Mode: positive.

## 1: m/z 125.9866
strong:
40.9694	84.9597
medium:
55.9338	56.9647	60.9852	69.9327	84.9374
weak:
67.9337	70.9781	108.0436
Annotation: Likely inorganic or metal-containing ion. Estimated probability 0.80. Observed at 7 s.

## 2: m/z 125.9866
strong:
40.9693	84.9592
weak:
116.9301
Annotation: Likely inorganic or metal-containing ion. This scan alone may not settle the call. Estimated probability 0.78. Observed at 19 s.

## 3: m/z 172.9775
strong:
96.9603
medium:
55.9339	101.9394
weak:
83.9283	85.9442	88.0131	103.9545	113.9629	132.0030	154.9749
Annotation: Likely inorganic or metal-containing ion. Estimated probability 0.80. Observed at 21 s.

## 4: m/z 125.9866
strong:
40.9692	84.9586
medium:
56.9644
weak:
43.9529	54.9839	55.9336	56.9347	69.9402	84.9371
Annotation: Likely inorganic or metal-containing ion. Estimated probability 0.80. Observed at 32 s.

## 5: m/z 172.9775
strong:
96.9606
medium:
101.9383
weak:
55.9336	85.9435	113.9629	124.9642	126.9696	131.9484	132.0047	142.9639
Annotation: Likely inorganic or metal-containing ion. Estimated probability 0.80. Observed at 41 s.

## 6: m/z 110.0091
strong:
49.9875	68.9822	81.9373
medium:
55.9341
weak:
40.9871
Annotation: Likely inorganic or metal-containing ion. Estimated probability 0.80. Observed at 61 s.

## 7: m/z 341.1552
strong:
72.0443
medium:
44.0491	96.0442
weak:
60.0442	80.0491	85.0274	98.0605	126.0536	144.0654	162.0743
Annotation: Likely Glycan Chitobiose, NC1C(OC2C(CO)OC(O)C(N)C2O)OC(CO)C(O)C1O (C12H24N2O9, [M+H]+). Estimated probability 0.73. Observed at 62 s.
Candidates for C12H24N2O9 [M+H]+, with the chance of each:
- Glycan Chitobiose, NC1C(OC2C(CO)OC(O)C(N)C2O)OC(CO)C(O)C1O, p=0.73
- something else, p=0.27
Peaks:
- 44.0491 = C2H6N+
- 60.0442 = C2H6NO+
- 72.0443 = C3H6NO+
- 80.0491 = C5H6N+
- 85.0274 = C4H5O2+
- 96.0442 = C5H6NO+
- 98.0605 = C5H8NO+
- 144.0654 = C6H10NO3+

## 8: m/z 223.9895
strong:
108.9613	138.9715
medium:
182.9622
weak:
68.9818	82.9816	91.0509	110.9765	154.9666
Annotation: Likely inorganic or metal-containing ion. Estimated probability 0.80. Observed at 63 s.

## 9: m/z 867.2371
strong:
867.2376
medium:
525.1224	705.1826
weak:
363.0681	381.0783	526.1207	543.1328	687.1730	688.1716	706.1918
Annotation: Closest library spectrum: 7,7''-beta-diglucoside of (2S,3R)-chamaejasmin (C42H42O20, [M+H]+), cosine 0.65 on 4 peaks; too weak to name it. Formula: undetermined. Mass differences fit C6H10O5 to 705.1826, C6H12O6 to 687.1730, C12H20O10 to 543.1328. Observed at 72 s.

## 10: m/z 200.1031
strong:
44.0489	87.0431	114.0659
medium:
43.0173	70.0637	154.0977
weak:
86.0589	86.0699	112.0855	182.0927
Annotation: Ion formula probably C8H14N3O3+. Estimated probability 0.84. Observed at 83 s.
Peaks:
- 43.0173 = C2H3O+
- 44.0489 = C2H6N+
- 86.0589 = C4H8NO+
- 87.0431 = C4H7O2+
- 114.0659 = C4H8N3O+ (C4H6O2 lost)
- 154.0977 = C7H12N3O+ (CH2O2 lost)
- 182.0927 = C8H12N3O2+ (H2O lost)

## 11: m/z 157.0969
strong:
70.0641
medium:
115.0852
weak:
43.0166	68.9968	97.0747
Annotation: Ion C7H13N2O2+, likely [M+H]+ of C7H12N2O2; structure open. This scan alone may not settle the call. Estimated probability 0.78. Observed at 83 s.
Candidates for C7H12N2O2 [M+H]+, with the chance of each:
- CC(=O)NC1CCCNC1=O, p=0.30
- something else, p=0.70
Peaks:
- 68.9968 = C3HO2+ (C4H12N2 lost)
- 70.0641 = C4H8N+ (C3H5NO2 lost)

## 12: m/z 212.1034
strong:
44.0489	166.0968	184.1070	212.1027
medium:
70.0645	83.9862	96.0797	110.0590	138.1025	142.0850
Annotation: Ion C9H14N3O3+, likely [M+H]+ of C9H13N3O3; structure open. Estimated probability 0.89. Observed at 84 s.
Peaks:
- 44.0489 = C2H6N+
- 70.0645 = C4H8N+
- 96.0797 = C6H10N+
- 110.0590 = C6H8NO+
- 138.1025 = C7H12N3+ (C2H2O3 lost)
- 142.0850 = C7H12NO2+ (C2H2N2O lost)
- 166.0968 = C8H12N3O+ (CH2O2 lost)
- 184.1070 = C8H14N3O2+ (CO lost)
- 212.1027 = C9H14N3O3+ (precursor)

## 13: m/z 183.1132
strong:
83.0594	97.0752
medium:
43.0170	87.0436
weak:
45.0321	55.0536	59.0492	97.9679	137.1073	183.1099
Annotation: Ion formula probably C9H15N2O2+. Estimated probability 0.83. Observed at 96 s.
Peaks:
- 43.0170 = C2H3O+
- 55.0536 = C4H7+
- 59.0492 = C3H7O+
- 83.0594 = C4H7N2+
- 87.0436 = C4H7O2+ (C5H8N2 lost)
- 97.0752 = C5H9N2+ (C4H6O2 lost)
- 137.1073 = C8H13N2+ (CH2O2 lost)

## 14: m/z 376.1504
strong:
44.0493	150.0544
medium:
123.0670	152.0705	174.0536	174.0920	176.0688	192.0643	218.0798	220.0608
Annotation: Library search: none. Tentative formulas, best first: C18H22N3O6+ (score 0.14, explains 88%). Small ions: 44.0493 C2H6N+. Observed at 99 s.

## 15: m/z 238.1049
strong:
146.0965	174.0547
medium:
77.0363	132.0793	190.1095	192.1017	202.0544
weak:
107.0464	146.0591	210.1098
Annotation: Ion C12H16NO4+, likely [M+H]+ of C12H15NO4; structure open. This scan alone may not settle the call. Estimated probability 0.73. Observed at 112 s.
Peaks:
- 146.0591 = C9H8NO+ (C3H8O3 lost)
- 146.0965 = C10H12N+ (C2H4O4 lost)
- 174.0547 = C10H8NO2+ (C2H8O2 lost)
- 192.1017 = C11H14NO2+ (CH2O2 lost)

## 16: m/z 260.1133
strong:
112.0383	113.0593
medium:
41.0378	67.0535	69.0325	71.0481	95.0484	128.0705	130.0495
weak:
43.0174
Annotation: Ion formula probably C11H18NO6+. Estimated probability 0.73. Observed at 113 s.
Peaks:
- 41.0378 = C3H5+
- 43.0174 = C2H3O+
- 67.0535 = C5H7+
- 69.0325 = C4H5O+
- 71.0481 = C4H7O+
- 95.0484 = C6H7O+
- 112.0383 = C5H6NO2+
- 113.0593 = C6H9O2+
- 128.0705 = C6H10NO2+
- 130.0495 = C5H8NO3+

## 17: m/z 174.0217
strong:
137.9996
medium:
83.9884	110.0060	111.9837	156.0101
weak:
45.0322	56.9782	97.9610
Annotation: Likely 2-(1-hydroxyethyl)-1,3-thiazole-4-carboxylic acid, CC(O)c1nc(C(=O)O)cs1 (C6H7NO3S, [M+H]+). Class: Azoles. Estimated probability 0.77. Observed at 115 s.
Candidates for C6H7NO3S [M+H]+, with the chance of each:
- 2-(1-hydroxyethyl)-1,3-thiazole-4-carboxylic acid, CC(O)c1nc(C(=O)O)cs1, p=0.77
- something else, p=0.23
Peaks:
- 56.9782 = C2HS+
- 110.0060 = C5H4NS+ (CH2O2 + H2O lost)
- 137.9996 = C6H4NOS+ (2 H2O lost)
- 156.0101 = C6H6NO2S+ (H2O lost)

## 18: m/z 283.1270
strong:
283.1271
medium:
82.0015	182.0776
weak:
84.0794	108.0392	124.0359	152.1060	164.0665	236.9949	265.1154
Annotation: Ion formula probably C11H20N2NaO5+. This scan alone may not settle the call. Estimated probability 0.53. Observed at 119 s.
Peaks:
- 124.0359 = C4H7NNaO2+
- 152.1060 = C9H14NO+
- 182.0776 = C7H13NNaO3+
- 265.1154 = C11H18N2NaO4+ (H2O lost)
- 283.1271 = C11H20N2NaO5+ (precursor)

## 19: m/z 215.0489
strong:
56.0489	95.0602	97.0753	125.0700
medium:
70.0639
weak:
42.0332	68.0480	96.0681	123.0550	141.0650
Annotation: Ion formula probably C8H11N2O3S+. Estimated probability 0.54. Observed at 126 s.
Peaks:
- 42.0332 = C2H4N+
- 56.0489 = C3H6N+
- 70.0639 = C4H8N+
- 95.0602 = C5H7N2+
- 97.0753 = C5H9N2+
- 123.0550 = C6H7N2O+ (C2H4O2S lost)
- 125.0700 = C6H9N2O+ (C2H2O2S lost)
- 141.0650 = C6H9N2O2+ (C2H2OS lost)

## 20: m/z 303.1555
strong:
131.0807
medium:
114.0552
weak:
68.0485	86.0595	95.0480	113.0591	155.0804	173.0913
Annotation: [M+H]+ of C13H22N2O6; best candidate, uncertain: CC(=O)NC(CCCN(O)C(=O)C=C(C)CCO)C(=O)O. Estimated probability 0.67. Observed at 126 s.
Candidates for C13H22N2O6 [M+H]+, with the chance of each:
- CC(=O)NC(CCCN(O)C(=O)C=C(C)CCO)C(=O)O, p=0.67
- something else, p=0.33
Peaks:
- 68.0485 = C4H6N+
- 86.0595 = C4H8NO+
- 95.0480 = C6H7O+
- 113.0591 = C6H9O2+
- 114.0552 = C5H8NO2+
- 131.0807 = C5H11N2O2+
- 155.0804 = C7H11N2O2+
- 173.0913 = C7H13N2O3+

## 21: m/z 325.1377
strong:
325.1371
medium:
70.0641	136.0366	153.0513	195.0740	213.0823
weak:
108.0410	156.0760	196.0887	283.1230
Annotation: [M+Na]+ of C13H22N2O6; best candidate, uncertain: CC(=O)NC(CCCN(O)C(=O)C=C(C)CCO)C(=O)O. This scan alone may not settle the call. Estimated probability 0.50. Observed at 129 s.
Candidates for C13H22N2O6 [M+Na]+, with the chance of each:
- CC(=O)NC(CCCN(O)C(=O)C=C(C)CCO)C(=O)O, p=0.50
- something else, p=0.50
Peaks:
- 70.0641 = C4H8N+
- 108.0410 = C4H7NNaO+
- 136.0366 = C5H7NNaO2+
- 195.0740 = C7H12N2NaO3+
- 325.1371 = C13H22N2NaO6+ (precursor)

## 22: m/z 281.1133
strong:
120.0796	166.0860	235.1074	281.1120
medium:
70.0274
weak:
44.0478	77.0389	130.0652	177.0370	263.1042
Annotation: [M+H]+ of C13H16N2O5; best candidate, uncertain: beta-aspartyl-phenylalanine, NC(CC(=O)NC(Cc1ccccc1)C(=O)O)C(=O)O. Estimated probability 0.59. Observed at 132 s.
Candidates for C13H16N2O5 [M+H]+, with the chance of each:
- beta-aspartyl-phenylalanine, NC(CC(=O)NC(Cc1ccccc1)C(=O)O)C(=O)O, p=0.59
- Asp-Phe, NC(CC(=O)O)C(=O)NC(Cc1ccccc1)C(=O)O, p=0.05
- something else, p=0.36
Peaks:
- 77.0389 = C6H5+
- 120.0796 = C8H10N+
- 130.0652 = C9H8N+
- 166.0860 = C9H12NO2+
- 235.1074 = C12H15N2O3+ (CH2O2 lost)
- 281.1120 = C13H17N2O5+ (precursor)

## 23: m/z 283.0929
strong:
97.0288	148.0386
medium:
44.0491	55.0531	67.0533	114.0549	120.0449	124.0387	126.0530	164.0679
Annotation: Ion formula probably C12H15N2O6+. This scan alone may not settle the call. Estimated probability 0.57. Observed at 133 s.
Peaks:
- 44.0491 = C2H6N+
- 55.0531 = C4H7+
- 67.0533 = C5H7+
- 97.0288 = C5H5O2+
- 114.0549 = C5H8NO2+
- 120.0449 = C7H6NO+
- 124.0387 = C6H6NO2+
- 148.0386 = C8H6NO2+

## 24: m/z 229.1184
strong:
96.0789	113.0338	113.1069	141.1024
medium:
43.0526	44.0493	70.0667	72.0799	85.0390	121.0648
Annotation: Tentatively CC(C)CC1NC(=O)C(CC(=O)O)NC1=O or a related isomer (C10H16N2O4, [M+H]+). Class: Carboxylic acids and derivatives. Estimated probability 0.58. Observed at 134 s.
Candidates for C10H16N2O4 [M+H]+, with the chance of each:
- CC(C)CC1NC(=O)C(CC(=O)O)NC1=O, p=0.58
- something else, p=0.42
Peaks:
- 44.0493 = C2H6N+
- 72.0799 = C4H10N+
- 85.0390 = C3H5N2O+
- 113.0338 = C4H5N2O2+
- 113.1069 = C6H13N2+
- 121.0648 = C8H9O+
- 141.1024 = C7H13N2O+ (C3H4O3 lost)

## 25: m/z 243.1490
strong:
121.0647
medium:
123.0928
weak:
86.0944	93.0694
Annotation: Composition C15H19N2O+; not identified further. This scan alone may not settle the call. Estimated probability 0.94. Observed at 148 s.
Peaks:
- 93.0694 = C7H9+
- 121.0647 = C8H9O+

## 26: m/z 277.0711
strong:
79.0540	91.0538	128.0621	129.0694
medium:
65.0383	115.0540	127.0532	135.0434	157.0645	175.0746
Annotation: Ion C14H13O6+, likely [M+H]+ of C14H12O6; structure open. Estimated probability 0.77. Observed at 151 s.
Peaks:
- 65.0383 = C5H5+
- 79.0540 = C6H7+
- 91.0538 = C7H7+
- 115.0540 = C9H7+
- 127.0532 = C10H7+
- 128.0621 = C10H8+•
- 129.0694 = C10H9+
- 135.0434 = C8H7O2+
- 157.0645 = C11H9O+
- 175.0746 = C11H11O2+

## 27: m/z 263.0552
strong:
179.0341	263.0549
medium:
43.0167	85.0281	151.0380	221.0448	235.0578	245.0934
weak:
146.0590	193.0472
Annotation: Ion C13H11O6+, likely [M+H]+ of C13H10O6; structure open. Estimated probability 0.89. Observed at 154 s.
Candidates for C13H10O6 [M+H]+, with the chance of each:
- CC1=CC(=O)C(=Cc2c(O)cc(C)oc2=O)C(=O)O1, p=0.34
- Erubescenschromone A, CC1=CC(=O)C2(COc3cc(O)c(O)cc3C2=O)O1, p=0.06
- something else, p=0.60
Peaks:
- 43.0167 = C2H3O+
- 85.0281 = C4H5O2+
- 151.0380 = C8H7O3+
- 179.0341 = C9H7O4+ (C4H4O2 lost)
- 221.0448 = C11H9O5+ (C2H2O lost)
- 263.0549 = C13H11O6+ (precursor)

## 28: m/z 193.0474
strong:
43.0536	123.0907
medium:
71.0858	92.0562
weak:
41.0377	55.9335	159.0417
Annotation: Ion formula probably C8H10NaO4+. Another ion of the same compound would help confirm this. Much of the strong signal is not assigned to this ion. Observed at 160 s.

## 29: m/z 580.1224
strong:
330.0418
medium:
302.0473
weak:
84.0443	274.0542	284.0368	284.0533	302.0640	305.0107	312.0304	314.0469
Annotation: Ion formula probably C24H26N3O12S+. Estimated probability 0.74. Observed at 160 s.
Peaks:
- 84.0443 = C4H6NO+
- 305.0107 = C14H9O6S+

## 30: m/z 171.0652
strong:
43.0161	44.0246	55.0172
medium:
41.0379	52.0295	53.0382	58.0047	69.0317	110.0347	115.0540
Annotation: Composition C8H11O4+; not identified further. This scan alone may not settle the call. Observed at 160 s.

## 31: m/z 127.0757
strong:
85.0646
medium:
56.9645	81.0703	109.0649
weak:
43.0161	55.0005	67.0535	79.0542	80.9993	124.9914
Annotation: Ion C7H11O2+, likely [M+H]+ of C7H10O2; structure open. This scan alone may not settle the call. Estimated probability 0.80. Observed at 167 s.
Peaks:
- 67.0535 = C5H7+ (C2H4O2 lost)
- 79.0542 = C6H7+ (CH4O2 lost)
- 81.0703 = C6H9+ (CH2O2 lost)
- 85.0646 = C5H9O+ (C2H2O lost)
- 109.0649 = C7H9O+ (H2O lost)

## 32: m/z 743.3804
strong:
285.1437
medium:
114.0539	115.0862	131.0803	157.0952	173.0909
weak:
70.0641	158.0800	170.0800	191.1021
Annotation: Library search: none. Tentative formulas, best first: C33H55N6O13+ (score 0.66, explains 93%). If right, neutral C33H54N6O13, [M+H]+. Under C33H55N6O13+: main product ions: 191.1021 C7H15N2O4+, 173.0909 C7H13N2O3+, 170.0800 C8H12NO3+, 158.0800 C7H12NO3+, 115.0862 C5H11N2O+, 114.0539 C5H8NO2+, 70.0641 C4H8N+. Observed at 168 s.

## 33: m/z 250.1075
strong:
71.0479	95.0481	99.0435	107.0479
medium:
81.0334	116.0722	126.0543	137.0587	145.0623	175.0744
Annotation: Ion formula probably C13H16NO4+. Estimated probability 0.90. Observed at 177 s.
Peaks:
- 81.0334 = C5H5O+
- 95.0481 = C6H7O+
- 99.0435 = C5H7O2+
- 107.0479 = C7H7O+
- 126.0543 = C6H8NO2+
- 137.0587 = C8H9O2+
- 175.0744 = C11H11O2+ (C2H5NO2 lost)

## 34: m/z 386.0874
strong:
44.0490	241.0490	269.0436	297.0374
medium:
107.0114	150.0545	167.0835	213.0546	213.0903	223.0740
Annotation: Likely metal adduct ion. Estimated probability 0.67. Observed at 185 s.

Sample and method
Source: Penicillium atrosanguineum
Acquired on: 6545 Q-TOF LC/MS
Study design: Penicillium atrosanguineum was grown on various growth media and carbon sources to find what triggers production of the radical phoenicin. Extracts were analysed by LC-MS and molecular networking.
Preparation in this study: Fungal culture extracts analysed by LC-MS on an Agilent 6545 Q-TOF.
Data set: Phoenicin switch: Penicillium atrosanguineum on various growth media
